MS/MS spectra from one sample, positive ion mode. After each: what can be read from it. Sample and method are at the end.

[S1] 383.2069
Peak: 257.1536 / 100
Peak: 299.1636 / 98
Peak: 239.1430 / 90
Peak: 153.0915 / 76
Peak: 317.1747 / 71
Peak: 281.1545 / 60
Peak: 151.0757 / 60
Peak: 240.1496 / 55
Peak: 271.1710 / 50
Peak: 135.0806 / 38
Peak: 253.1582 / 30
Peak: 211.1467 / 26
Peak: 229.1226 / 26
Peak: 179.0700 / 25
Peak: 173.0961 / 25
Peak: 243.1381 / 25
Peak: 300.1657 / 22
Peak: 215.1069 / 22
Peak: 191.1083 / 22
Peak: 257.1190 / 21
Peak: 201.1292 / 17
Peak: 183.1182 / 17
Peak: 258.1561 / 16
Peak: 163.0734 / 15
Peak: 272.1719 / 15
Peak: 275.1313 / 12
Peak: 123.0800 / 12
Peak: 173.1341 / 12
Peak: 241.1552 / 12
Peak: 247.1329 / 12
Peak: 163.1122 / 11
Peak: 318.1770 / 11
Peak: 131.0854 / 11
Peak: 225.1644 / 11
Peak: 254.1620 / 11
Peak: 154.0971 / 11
Ion C20H31O7+, likely [M+H]+ of C20H30O7; structure open. Confidence 0.76. It comes off at 207 s.
Peaks: 317.1747 = C19H25O4+ | 281.1545 = C19H21O2+ | 257.1536 = C17H21O2+ | 253.1582 = C18H21O+ | 247.1329 = C15H19O3+ | 239.1430 = C17H19O+ | 225.1644 = C17H21+ | 179.0700 = C10H11O3+ | 173.0961 = C12H13O+ | 163.1122 = C11H15O+ | 153.0915 = C9H13O2+ | 151.0757 = C9H11O2+ | 135.0806 = C9H11O+ | 131.0854 = C10H11+ | 123.0800 = C8H11O+

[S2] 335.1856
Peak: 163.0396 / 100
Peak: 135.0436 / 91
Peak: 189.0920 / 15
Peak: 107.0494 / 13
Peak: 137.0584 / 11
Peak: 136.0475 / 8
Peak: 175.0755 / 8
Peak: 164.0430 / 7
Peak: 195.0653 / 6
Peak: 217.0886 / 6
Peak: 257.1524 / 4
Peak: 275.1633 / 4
Ion C19H27O5+, likely [M+H]+ of C19H26O5; structure open. Confidence 0.74. It comes off at 228 s.
Peaks: 195.0653 = C10H11O4+ | 189.0920 = C12H13O2+ | 175.0755 = C11H11O2+ | 163.0396 = C9H7O3+ | 135.0436 = C8H7O2+ | 107.0494 = C7H7O+

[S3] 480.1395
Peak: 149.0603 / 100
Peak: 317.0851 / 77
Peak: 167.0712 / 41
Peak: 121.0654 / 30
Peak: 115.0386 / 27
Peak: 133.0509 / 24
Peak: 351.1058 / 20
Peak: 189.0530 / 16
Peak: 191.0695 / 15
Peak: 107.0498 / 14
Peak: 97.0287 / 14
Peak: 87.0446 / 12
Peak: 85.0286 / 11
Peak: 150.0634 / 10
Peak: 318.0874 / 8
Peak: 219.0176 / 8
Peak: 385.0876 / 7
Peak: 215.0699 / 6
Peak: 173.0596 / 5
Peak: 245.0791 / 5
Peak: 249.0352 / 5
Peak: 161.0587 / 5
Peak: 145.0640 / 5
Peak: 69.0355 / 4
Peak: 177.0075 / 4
Small ions: 133.0509 C6H5N4+, 121.0654 C8H9O+, 107.0498 C7H7O+, 97.0287 C5H5O2+, 87.0446 C4H7O2+, 85.0286 C4H5O2+. Formula: undetermined. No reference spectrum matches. It comes off at 197 s.

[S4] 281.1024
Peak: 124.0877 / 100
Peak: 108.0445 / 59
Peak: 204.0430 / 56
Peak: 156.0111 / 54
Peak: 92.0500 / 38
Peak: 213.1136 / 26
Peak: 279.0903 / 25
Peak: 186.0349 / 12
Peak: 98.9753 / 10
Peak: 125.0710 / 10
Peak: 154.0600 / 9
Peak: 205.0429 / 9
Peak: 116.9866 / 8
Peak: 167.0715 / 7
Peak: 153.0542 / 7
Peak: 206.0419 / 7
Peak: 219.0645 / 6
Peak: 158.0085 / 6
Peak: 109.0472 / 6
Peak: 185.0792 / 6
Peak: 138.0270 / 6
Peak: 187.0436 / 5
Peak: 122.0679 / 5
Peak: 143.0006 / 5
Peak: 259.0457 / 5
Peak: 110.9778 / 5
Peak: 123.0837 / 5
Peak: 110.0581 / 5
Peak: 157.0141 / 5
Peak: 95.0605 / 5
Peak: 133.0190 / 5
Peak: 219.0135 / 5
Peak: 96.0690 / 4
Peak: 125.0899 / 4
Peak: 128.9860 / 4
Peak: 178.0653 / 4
Small ions: 125.0710 C6H9N2O+, 108.0445 C6H6NO+, 92.0500 C6H6N+. Formula: undetermined. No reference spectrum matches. It comes off at 177 s.

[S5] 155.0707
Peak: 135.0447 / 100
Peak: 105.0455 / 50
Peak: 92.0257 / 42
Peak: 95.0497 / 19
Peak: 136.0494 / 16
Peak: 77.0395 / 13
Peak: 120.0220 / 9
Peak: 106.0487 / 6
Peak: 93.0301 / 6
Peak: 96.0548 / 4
Ion C8H11O3+, likely [M+H]+ of C8H10O3; structure open. It comes off at 203 s.

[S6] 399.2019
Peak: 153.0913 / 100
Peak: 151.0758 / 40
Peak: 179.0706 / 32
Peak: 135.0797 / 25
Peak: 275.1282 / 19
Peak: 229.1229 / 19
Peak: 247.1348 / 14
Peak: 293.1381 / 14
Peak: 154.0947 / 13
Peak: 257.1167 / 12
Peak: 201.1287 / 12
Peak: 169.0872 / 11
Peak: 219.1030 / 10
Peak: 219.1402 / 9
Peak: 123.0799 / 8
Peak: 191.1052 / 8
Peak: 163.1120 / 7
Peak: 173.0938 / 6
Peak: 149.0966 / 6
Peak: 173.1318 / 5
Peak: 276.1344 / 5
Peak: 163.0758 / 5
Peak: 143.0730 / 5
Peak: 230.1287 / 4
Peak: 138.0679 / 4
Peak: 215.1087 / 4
Ion C20H31O8+, likely [M+H]+ of C20H30O8; structure open. Confidence 0.72. It comes off at 208 s.
Peaks: 293.1381 = C16H21O5+ | 219.1030 = C13H15O3+ | 201.1287 = C14H17O+ | 179.0706 = C10H11O3+ | 169.0872 = C9H13O3+ | 163.1120 = C11H15O+ | 163.0758 = C10H11O2+ | 153.0913 = C9H13O2+ | 151.0758 = C9H11O2+ | 149.0966 = C10H13O+ | 135.0797 = C9H11O+ | 123.0799 = C8H11O+

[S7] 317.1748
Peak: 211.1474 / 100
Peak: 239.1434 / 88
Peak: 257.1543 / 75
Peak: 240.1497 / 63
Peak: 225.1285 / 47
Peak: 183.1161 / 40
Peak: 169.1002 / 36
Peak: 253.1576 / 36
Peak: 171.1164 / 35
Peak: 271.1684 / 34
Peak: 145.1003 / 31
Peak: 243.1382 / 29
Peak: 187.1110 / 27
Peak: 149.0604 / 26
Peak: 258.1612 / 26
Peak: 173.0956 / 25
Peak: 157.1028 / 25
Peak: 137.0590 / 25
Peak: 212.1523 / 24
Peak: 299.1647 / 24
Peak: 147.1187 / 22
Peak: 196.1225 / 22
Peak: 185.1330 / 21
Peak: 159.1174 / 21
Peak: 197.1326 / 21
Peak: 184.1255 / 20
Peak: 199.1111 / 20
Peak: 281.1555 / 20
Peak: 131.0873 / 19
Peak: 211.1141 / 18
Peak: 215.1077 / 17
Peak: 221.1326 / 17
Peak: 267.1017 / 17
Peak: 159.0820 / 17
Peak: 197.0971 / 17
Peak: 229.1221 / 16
Composition C19H25O4+; not identified further. Confidence 0.99. It comes off at 206 s.
Peaks: 299.1647 = C19H23O3+ | 258.1612 = C17H22O2+• | 257.1543 = C17H21O2+ | 243.1382 = C16H19O2+ | 239.1434 = C17H19O+ | 229.1221 = C15H17O2+ | 225.1285 = C16H17O+ | 221.1326 = C17H17+ | 215.1077 = C14H15O2+ | 199.1111 = C14H15O+ | 197.1326 = C15H17+ | 197.0971 = C14H13O+ | 185.1330 = C14H17+ | 184.1255 = C14H16+• | 173.0956 = C12H13O+ | 171.1164 = C13H15+ | 159.1174 = C12H15+ | 149.0604 = C9H9O2+ | 137.0590 = C8H9O2+

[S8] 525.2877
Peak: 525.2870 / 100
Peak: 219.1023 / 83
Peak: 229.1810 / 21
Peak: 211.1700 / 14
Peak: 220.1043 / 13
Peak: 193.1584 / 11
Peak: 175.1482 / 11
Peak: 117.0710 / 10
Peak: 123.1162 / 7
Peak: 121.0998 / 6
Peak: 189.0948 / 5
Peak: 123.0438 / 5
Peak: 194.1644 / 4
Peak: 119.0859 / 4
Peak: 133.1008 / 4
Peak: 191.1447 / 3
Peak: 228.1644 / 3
Ion formula probably C22H46NaO12+. This ion alone may not settle the call. Confidence 0.61. It comes off at 224 s.
Peaks: 525.2870 = C22H46NaO12+ precursor | 229.1810 = C13H25O3+ | 219.1023 = C13H15O3+ | 211.1700 = C13H23O2+ | 193.1584 = C13H21O+ | 175.1482 = C13H19+ | 133.1008 = C10H13+ | 123.1162 = C9H15+ | 123.0438 = C7H7O2+ | 119.0859 = C9H11+ | 117.0710 = C9H9+

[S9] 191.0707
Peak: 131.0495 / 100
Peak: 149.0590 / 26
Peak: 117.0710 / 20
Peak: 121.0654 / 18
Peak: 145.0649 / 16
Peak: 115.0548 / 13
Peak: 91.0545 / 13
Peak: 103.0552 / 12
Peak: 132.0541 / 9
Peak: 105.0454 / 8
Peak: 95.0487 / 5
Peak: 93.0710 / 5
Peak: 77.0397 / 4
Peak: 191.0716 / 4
Ion formula probably C11H11O3+. May be an in-source fragment. Confidence 0.80. It comes off at 196 s.
Peaks: 191.0716 = C11H11O3+ precursor | 149.0590 = C9H9O2+ | 145.0649 = C10H9O+ | 131.0495 = C9H7O+ | 121.0654 = C8H9O+ | 117.0710 = C9H9+ | 115.0548 = C9H7+ | 103.0552 = C8H7+ | 95.0487 = C6H7O+ | 93.0710 = C7H9+ | 91.0545 = C7H7+ | 77.0397 = C6H5+

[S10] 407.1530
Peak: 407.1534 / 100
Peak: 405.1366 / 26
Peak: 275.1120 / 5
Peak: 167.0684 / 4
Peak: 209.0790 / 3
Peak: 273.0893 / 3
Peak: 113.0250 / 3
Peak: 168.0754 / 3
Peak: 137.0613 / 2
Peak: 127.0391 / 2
Ion formula probably C15H28NaO11+. This ion alone may not settle the call. It comes off at 28 s.

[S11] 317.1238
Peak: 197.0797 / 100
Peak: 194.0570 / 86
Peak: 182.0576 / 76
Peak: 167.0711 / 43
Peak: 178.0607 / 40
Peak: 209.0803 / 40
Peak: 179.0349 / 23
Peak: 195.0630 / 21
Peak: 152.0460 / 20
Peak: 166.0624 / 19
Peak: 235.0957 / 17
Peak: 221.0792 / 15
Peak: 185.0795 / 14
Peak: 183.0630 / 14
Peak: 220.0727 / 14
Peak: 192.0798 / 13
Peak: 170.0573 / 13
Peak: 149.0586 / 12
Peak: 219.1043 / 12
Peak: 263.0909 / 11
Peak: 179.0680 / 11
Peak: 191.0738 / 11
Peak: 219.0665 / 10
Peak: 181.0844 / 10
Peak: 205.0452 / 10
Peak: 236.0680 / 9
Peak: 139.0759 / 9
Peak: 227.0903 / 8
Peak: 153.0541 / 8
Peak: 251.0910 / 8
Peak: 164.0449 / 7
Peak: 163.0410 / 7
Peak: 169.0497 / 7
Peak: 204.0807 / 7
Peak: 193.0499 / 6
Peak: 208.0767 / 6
Small ions: 169.0497 C8H9O4+, 167.0711 C9H11O3+, 152.0460 C6H6N3O2+, 139.0759 C8H11O2+. Formula: undetermined. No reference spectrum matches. It comes off at 177 s.

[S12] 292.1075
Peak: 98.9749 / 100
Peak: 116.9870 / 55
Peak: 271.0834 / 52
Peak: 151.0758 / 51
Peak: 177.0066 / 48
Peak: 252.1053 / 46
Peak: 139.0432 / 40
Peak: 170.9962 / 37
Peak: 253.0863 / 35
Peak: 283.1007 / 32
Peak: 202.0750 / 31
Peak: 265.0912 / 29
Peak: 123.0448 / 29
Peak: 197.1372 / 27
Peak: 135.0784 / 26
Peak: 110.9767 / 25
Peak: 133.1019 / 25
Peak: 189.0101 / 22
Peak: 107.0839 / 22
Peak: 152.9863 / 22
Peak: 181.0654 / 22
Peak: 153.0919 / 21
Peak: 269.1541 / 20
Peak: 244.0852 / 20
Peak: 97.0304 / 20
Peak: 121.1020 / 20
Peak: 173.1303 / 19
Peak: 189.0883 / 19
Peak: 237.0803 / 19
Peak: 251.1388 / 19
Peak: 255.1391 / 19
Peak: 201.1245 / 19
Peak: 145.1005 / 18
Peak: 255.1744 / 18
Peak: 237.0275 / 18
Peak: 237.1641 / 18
Small ions: 151.0758 C9H11O2+, 133.1019 C10H13+, 123.0448 C7H7O2+. Formula: undetermined. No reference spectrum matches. It comes off at 206 s.

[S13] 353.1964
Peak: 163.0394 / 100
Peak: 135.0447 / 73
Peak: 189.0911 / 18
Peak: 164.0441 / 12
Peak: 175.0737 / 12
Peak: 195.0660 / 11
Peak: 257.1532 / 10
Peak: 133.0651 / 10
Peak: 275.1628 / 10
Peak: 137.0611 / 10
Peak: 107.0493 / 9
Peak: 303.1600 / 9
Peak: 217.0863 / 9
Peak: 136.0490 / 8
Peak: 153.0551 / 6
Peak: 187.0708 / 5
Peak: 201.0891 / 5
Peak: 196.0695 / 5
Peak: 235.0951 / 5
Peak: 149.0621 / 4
Ion C19H29O6+, likely [M+H]+ of C19H28O6; structure open. Confidence 0.71. It comes off at 229 s.
Peaks: 303.1600 = C18H23O4+ | 257.1532 = C17H21O2+ | 195.0660 = C10H11O4+ | 189.0911 = C12H13O2+ | 163.0394 = C9H7O3+ | 153.0551 = C8H9O3+ | 135.0447 = C8H7O2+ | 133.0651 = C9H9O+ | 107.0493 = C7H7O+

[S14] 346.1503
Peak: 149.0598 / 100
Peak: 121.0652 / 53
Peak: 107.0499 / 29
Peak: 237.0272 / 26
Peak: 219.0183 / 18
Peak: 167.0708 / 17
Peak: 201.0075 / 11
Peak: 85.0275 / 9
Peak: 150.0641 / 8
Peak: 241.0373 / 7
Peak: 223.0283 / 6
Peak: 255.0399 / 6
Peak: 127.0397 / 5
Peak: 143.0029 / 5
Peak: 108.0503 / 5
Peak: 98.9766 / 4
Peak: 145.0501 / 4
Small ions: 167.0708 C9H11O3+, 121.0652 C8H9O+. Tentative formulas, best first: C15H24NO8+ 0.26. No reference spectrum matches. It comes off at 187 s.

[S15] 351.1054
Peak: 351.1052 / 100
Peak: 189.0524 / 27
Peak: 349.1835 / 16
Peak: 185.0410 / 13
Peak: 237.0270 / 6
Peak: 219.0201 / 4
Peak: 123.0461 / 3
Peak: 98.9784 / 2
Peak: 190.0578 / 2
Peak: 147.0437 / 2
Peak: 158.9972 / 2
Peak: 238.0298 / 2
Ion formula probably C15H20NaO8+. This scan alone may not settle the call. It comes off at 184 s.

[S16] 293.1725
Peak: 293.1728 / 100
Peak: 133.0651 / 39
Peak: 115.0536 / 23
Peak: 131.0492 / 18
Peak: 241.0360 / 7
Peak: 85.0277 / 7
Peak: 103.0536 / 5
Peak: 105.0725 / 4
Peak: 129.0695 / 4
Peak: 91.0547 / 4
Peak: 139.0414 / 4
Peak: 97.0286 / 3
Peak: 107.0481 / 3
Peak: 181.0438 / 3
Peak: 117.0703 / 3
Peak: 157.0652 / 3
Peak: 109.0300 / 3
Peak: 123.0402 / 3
Small ions: 97.0286 C5H5O2+, 91.0547 C7H7+. Formula: undetermined. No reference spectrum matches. It comes off at 215 s.

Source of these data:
Source given for the study: food metagenome
Instrument: maXis
Study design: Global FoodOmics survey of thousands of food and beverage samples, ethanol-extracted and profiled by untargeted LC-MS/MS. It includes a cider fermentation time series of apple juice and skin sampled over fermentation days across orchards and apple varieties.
Material: food
Method: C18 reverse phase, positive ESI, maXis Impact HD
Extract: ethanol-water
Title: GFOP - Food - Plate1-26;28
